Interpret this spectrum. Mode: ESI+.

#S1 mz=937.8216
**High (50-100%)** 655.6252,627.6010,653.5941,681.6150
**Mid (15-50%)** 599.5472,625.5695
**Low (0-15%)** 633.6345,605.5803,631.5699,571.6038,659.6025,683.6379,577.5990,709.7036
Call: Ion formula C59H110NaO6+; adduct and structure open. A better scan would help confirm this. Eluted at 1746 s.

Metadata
Source: Homo sapiens
Instrument: LTQ Orbitrap Velos
Preparation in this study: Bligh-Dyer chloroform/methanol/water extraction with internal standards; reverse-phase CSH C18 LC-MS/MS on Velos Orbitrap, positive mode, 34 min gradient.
Run details: material: cells; strain: HEK293T; treatment: viral protein S plasmid; time: 48 h
Project: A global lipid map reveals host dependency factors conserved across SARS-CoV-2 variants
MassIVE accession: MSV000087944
